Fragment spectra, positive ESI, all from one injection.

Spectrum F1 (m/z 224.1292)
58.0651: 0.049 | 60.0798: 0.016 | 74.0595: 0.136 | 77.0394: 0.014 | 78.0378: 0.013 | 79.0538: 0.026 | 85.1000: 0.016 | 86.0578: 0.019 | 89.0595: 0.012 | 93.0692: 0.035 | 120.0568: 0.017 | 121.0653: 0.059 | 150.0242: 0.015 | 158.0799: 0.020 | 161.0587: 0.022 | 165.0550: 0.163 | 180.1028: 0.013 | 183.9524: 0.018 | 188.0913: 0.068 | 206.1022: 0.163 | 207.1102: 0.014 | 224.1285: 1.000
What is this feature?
Ion formula C12H18NO3+; adduct and structure open. A better scan would help confirm this. Estimated probability 0.94. RT 1285 s.
Peak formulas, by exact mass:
  58.0651 = C3H8N+ loss of C9H10O3
  60.0798 = C3H10N+ loss of C9H8O3
  74.0595 = C3H8NO+ loss of C9H10O2
  77.0394 = C6H5+ loss of C6H13NO3
  79.0538 = C6H7+ loss of C6H11NO3
  93.0692 = C7H9+ loss of C5H9NO3
  120.0568 = C8H8O+•
  121.0653 = C8H9O+ loss of C4H9NO2
  161.0587 = C10H9O2+ loss of C2H9NO
  165.0550 = C9H9O3+ loss of C3H9N
  224.1285 = C12H18NO3+ (precursor)

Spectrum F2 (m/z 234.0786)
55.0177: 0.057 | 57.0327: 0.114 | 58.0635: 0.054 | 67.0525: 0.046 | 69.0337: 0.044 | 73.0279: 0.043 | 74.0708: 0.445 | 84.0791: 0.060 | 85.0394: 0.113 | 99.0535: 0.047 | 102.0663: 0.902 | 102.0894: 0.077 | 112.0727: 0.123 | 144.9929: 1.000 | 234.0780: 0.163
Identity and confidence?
Tentatively C[N+](C)(CCO)CCCS(=O)(=O)[O-] (C7H17NO4S, [M+Na]+). RT 1305 s.

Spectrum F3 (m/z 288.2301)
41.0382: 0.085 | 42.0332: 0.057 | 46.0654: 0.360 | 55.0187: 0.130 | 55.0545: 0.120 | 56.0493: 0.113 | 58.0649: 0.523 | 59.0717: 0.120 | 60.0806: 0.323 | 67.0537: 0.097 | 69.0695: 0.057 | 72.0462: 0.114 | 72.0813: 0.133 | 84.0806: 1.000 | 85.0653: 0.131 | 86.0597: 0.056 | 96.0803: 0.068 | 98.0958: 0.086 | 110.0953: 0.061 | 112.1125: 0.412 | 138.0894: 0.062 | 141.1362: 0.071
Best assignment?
Tentative composition C14H30N3O3+. Estimated probability 0.54. RT 1296 s.
Peak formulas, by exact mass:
  41.0382 = C3H5+
  42.0332 = C2H4N+
  46.0654 = C2H8N+
  55.0187 = C3H3O+
  55.0545 = C4H7+
  56.0493 = C3H6N+
  58.0649 = C3H8N+
  60.0806 = C3H10N+
  67.0537 = C5H7+
  69.0695 = C5H9+
  72.0813 = C4H10N+
  84.0806 = C5H10N+
  85.0653 = C5H9O+
  86.0597 = C4H8NO+
  96.0803 = C6H10N+ loss of C8H20N2O3
  98.0958 = C6H12N+ loss of C8H18N2O3
  110.0953 = C7H12N+ loss of C7H18N2O3
  112.1125 = C7H14N+ loss of C7H16N2O3

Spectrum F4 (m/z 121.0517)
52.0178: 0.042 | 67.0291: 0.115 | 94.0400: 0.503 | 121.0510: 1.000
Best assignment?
Likely Purine, c1ncc2nc[nH]c2n1 (C5H4N4, [M+H]+). Estimated probability 0.86. RT 1294 s.
Peak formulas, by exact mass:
  52.0178 = C3H2N+ loss of C2H3N3
  67.0291 = C3H3N2+ loss of C2H2N2
  94.0400 = C4H4N3+ loss of HCN
  121.0510 = C5H5N4+ (precursor)
Structure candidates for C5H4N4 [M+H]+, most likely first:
  Purine, c1ncc2nc[nH]c2n1, p=86%
  something else, p=14%

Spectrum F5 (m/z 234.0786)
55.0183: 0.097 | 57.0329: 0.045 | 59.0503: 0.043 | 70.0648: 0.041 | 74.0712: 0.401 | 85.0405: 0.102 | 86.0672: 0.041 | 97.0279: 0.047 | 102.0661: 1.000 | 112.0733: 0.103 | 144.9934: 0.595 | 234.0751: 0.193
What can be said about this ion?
Tentative composition C7H17NNaO4S+. RT 1307 s.

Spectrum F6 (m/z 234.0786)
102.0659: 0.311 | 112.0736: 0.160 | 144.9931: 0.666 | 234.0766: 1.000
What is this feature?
Tentatively C[N+](C)(CCO)CCCS(=O)(=O)[O-] (C7H17NO4S, [M+Na]+). Estimated probability 0.68. RT 1307 s.
Peak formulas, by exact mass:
  112.0736 = C4H11NNaO+ loss of C3H6O3S
  144.9931 = C3H6NaO3S+ loss of C4H11NO
  234.0766 = C7H17NNaO4S+ (precursor)
Structure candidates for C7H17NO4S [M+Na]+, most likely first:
  C[N+](C)(CCO)CCCS(=O)(=O)[O-], p=68%
  something else, p=32%

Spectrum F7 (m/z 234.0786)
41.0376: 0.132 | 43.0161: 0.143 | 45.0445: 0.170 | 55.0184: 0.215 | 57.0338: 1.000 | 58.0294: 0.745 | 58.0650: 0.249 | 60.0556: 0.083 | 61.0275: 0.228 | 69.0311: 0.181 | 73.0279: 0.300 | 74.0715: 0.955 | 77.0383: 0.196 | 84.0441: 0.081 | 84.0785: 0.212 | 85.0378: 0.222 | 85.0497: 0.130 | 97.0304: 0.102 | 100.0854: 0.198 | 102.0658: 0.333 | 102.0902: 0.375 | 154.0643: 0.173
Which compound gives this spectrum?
Tentatively C[N+](C)(CCO)CCCS(=O)(=O)[O-] (C7H17NO4S, [M+Na]+). A better scan would help confirm this. Estimated probability 0.62. RT 1306 s.
Peak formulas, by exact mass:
  41.0376 = C3H5+ loss of C4H12NNaO4S
  55.0184 = C3H3O+ loss of C4H14NNaO3S
  57.0338 = C3H5O+ loss of C4H12NNaO3S
  58.0294 = C2H4NO+ loss of C5H13NaO3S
  58.0650 = C3H8N+ loss of C4H9NaO4S
  61.0275 = C2H5O2+ loss of C5H12NNaO2S
  69.0311 = C2H6NaO+ loss of C5H11NO3S
  73.0279 = C3H5O2+ loss of C4H12NNaO2S
  77.0383 = C6H5+ loss of CH12NNaO4S
  84.0441 = C4H6NO+ loss of C3H11NaO3S
  102.0902 = C5H12NO+ loss of C2H5NaO3S
Structure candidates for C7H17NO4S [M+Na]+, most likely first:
  C[N+](C)(CCO)CCCS(=O)(=O)[O-], p=62%
  something else, p=38%

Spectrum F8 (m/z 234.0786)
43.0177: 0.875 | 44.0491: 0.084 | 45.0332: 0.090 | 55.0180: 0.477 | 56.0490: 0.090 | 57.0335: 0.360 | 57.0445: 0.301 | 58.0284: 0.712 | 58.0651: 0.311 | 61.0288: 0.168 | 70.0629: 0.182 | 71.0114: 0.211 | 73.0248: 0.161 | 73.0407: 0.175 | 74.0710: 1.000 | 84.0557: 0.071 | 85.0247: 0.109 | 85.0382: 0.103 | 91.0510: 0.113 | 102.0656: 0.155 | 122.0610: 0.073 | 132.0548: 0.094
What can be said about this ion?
Tentative composition C7H17NNaO4S+. Likely class: Organic sulfonic acids and derivatives. A better scan would help confirm this. Estimated probability 0.72. RT 1308 s.
Peak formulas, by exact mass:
  43.0177 = C2H3O+ loss of C5H14NNaO3S
  44.0491 = C2H6N+ loss of C5H11NaO4S
  45.0332 = C2H5O+ loss of C5H12NNaO3S
  55.0180 = C3H3O+ loss of C4H14NNaO3S
  56.0490 = C3H6N+ loss of C4H11NaO4S
  57.0335 = C3H5O+ loss of C4H12NNaO3S
  58.0284 = C2H4NO+ loss of C5H13NaO3S
  58.0651 = C3H8N+ loss of C4H9NaO4S
  61.0288 = C2H5O2+ loss of C5H12NNaO2S

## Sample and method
Species: Mus musculus
Instrument: Agilent 6545 series quadrupole
Sample metadata: mouse group: C; strain: C57BL/6; time: day 14; material: feces
Dataset: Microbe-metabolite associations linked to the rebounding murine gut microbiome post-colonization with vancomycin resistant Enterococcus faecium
